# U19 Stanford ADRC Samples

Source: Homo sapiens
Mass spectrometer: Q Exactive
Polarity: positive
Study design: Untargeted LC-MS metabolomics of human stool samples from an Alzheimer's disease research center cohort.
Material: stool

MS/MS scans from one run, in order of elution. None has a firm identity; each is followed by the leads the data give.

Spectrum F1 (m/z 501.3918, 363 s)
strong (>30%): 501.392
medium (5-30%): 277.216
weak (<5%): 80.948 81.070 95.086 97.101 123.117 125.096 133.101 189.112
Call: Fragments with one fitting formula: 133.101 C10H13+, 125.096 C8H13O+, 123.117 C9H15+, 97.101 C7H13+, 95.086 C7H11+, 81.070 C6H9+.

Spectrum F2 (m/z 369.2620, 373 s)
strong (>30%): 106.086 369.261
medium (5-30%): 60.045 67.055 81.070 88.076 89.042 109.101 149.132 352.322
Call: Fragments with one fitting formula: 149.132 C11H17+, 109.101 C8H13+, 106.086 C4H12NO2+, 88.076 C4H10NO+, 81.070 C6H9+, 67.055 C5H7+, 60.045 C2H6NO+.

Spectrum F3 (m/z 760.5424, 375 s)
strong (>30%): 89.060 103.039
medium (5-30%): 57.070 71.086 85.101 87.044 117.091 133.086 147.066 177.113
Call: Assigned ions: 103.039 C4H7O3+, 89.060 C4H9O2+. Tentatively CCCCCCCCCCCCCOCCOCCOCCOCCOCCOCCOCCOCCOCCOCCOCCOCC(=O)O or a related isomer (C37H74O14, [M+NH4]+). Likely class: Carboxylic acids and derivatives. Confidence 0.57.
Ranked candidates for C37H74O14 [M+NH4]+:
- CCCCCCCCCCCCCOCCOCCOCCOCCOCCOCCOCCOCCOCCOCCOCCOCC(=O)O 0.57
- other 0.43

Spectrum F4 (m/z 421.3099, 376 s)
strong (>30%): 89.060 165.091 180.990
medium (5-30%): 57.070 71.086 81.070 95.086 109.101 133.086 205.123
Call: Peaks explained: 205.123 C13H17O2+, 165.091 C10H13O2+. Tentative composition C29H41O2+. Confidence 0.76.
Ranked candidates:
- CC(C)=CCCC(C)=CC=CC(C)=CC=CC1(C)CCc2c(C)c(O)c(C)c(C)c2O1 as [M+H]+ 0.19
- COc1cc(C)c(OC)c(CC=C(C)CC(O)C=C(C)CCC=C(C)C(O)CC=C(C)C)c1 as [M+H-2H2O]+ (in silico) 0.05
- CC(=CCCC(C)=CCCC1(C)CCc2c(C)c(O)c(C)c(C)c2O1)CCC=C(CO)CO as [M+H-2H2O]+ 0.03
- other 0.73

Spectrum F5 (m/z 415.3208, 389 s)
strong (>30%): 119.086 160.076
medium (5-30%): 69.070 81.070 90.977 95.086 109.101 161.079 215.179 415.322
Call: Peaks explained: 119.086 C9H11+, 69.070 C5H9+. Tentative composition C27H43O3+.

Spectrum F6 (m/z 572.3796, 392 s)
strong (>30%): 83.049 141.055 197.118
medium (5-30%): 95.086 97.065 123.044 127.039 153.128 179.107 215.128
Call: Fragments: 215.128 C11H19O4+, 197.118 C11H17O3+, 153.128 C10H17O+, 141.055 C7H9O3+, 127.039 C6H7O3+, 83.049 C5H7O+. Ion C30H54NO9+, likely [M+NH4]+ of C30H50O9; structure open. Confidence 0.83.

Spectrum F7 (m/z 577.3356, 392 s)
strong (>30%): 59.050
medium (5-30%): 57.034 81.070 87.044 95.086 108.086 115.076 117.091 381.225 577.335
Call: Ion C30H50NaO9+, likely [M+Na]+ of C30H50O9; structure open. Another ion of the same compound would help confirm this. Confidence 0.77.

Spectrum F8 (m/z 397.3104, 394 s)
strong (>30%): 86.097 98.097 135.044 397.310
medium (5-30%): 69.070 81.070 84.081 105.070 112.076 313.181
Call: Fragments with one fitting formula: 112.076 C6H10NO+, 105.070 C8H9+, 98.097 C6H12N+, 86.097 C5H12N+, 84.081 C5H10N+, 81.070 C6H9+, 69.070 C5H9+. Often a marker: 86.097 (leucine or isoleucine immonium), 84.081 (lysine or pipecolate immonium); isomers are possible.

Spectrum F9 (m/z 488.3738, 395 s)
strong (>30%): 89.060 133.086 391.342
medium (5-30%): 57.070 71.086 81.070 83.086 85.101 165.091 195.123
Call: Ion C30H50NO4+, likely [M+NH4]+ of C30H46O4; structure open. Confidence 0.84.

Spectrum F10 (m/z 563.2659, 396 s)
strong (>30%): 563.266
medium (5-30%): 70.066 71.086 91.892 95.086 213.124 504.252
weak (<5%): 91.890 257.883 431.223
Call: Mass differences fit C5H8O4 to 431.223. Fragments with one fitting formula: 95.086 C7H11+, 71.086 C5H11+, 70.066 C4H8N+. Often a marker: 70.066 (proline immonium); isomers are possible.

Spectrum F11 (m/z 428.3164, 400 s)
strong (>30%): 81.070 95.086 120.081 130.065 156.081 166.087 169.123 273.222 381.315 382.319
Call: Formula candidates: C27H42NO3+ (score 0.81, explains 82%). Assuming C27H42NO3+: assigned ions: 166.087 C9H12NO2+, 156.081 C11H10N+, 120.081 C8H10N+, 95.086 C7H11+.

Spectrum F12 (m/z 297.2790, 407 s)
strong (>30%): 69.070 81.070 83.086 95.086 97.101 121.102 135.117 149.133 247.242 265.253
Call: Mass differences fit CH4O to 265.253. A weak lead: FA 18:1 methyl ester, C19H36O2, [M+H]+. Confidence 0.64.

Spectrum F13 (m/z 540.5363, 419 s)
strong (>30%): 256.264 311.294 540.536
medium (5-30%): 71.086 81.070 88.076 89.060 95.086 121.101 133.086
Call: Tentative composition C34H70NO3+. Confidence 0.60.

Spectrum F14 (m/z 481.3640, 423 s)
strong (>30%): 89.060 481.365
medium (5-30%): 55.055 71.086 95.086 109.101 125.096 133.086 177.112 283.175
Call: Fragments with one fitting formula: 133.086 C6H13O3+, 125.096 C8H13O+, 109.101 C8H13+, 95.086 C7H11+, 89.060 C4H9O2+, 71.086 C5H11+, 55.055 C4H7+. Often a marker: 133.086 (polyethylene glycol unit), 89.060 (polyethylene glycol unit); isomers are possible.

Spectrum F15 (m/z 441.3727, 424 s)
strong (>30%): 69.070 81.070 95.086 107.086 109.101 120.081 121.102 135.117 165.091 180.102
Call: Fragments with one fitting formula: 135.117 C10H15+, 121.102 C9H13+, 120.081 C8H10N+, 109.101 C8H13+, 107.086 C8H11+, 95.086 C7H11+, 81.070 C6H9+, 69.070 C5H9+. Often a marker: 120.081 (phenylalanine immonium); isomers are possible.

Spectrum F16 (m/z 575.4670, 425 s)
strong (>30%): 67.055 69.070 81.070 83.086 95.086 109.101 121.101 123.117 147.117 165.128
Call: Tentative composition C36H63O5+. Confidence 0.86.

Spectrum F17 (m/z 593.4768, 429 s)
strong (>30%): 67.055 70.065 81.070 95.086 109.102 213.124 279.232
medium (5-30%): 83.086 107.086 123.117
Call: Fragments with one fitting formula: 123.117 C9H15+, 109.102 C8H13+, 107.086 C8H11+, 95.086 C7H11+, 83.086 C6H11+, 81.070 C6H9+, 70.065 C4H8N+, 67.055 C5H7+. Often a marker: 70.065 (proline immonium); isomers are possible.

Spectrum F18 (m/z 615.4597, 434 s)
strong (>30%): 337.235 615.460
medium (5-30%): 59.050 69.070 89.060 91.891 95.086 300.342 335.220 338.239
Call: Tentative composition C36H64NaO6+. Another ion of the same compound would help confirm this. Confidence 0.70.

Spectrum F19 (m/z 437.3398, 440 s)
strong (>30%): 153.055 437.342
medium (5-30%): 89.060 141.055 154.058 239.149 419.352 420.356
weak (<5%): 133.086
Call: Tentative composition C28H46NaO2+. Another ion of the same compound would help confirm this. Some main peaks are unassigned, so the spectrum may be mixed.

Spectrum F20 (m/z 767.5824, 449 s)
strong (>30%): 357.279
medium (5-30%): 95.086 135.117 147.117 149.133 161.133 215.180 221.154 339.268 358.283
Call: Peaks explained: 357.279 C24H37O2+, 339.268 C24H35O+, 135.117 C10H15+. Tentatively CC(CCC(=O)OC1CCC2(C)C(CCC3C2CC(O)C2(C)C(C(C)CCC(=O)O)CCC32)C1)C1CCC2C3CCC4CC(O)CCC4(C)C3CC(O)C12C or a related isomer (C48H78O7, [M+H]+). Confidence 0.51.

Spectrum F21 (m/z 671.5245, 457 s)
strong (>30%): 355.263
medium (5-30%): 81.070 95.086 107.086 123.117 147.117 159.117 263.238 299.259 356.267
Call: Main product ions: 355.263 C24H35O2+, 81.070 C6H9+. Tentatively cholic acid-C18:2, CCCCCC=CCC=CCCCCCCCC(=O)OC1CCC2(C)C(C1)CC(O)C1C2CC(O)C2(C)C(C(C)CCC(=O)O)CCC12 or a related isomer (C42H70O6, [M+H]+). Confidence 0.58.
Ranked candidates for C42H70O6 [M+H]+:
- cholic acid-C18:2, CCCCCC=CCC=CCCCCCCCC(=O)OC1CCC2(C)C(C1)CC(O)C1C2CC(O)C2(C)C(C(C)CCC(=O)O)CCC12 0.19
- other 0.81

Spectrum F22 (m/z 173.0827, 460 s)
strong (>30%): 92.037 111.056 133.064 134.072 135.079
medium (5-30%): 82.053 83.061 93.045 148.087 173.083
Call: Tentative composition C9H9N4+. Possibly formed in the source. Confidence 0.87.

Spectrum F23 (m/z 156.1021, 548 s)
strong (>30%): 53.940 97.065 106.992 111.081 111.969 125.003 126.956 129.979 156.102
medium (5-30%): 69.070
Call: Mass differences fit CH3NO to 111.081. Fragments: 111.081 C7H11O+, 97.065 C6H9O+. Ion C8H14NO2+, likely [M+H]+ of C8H13NO2; structure open.
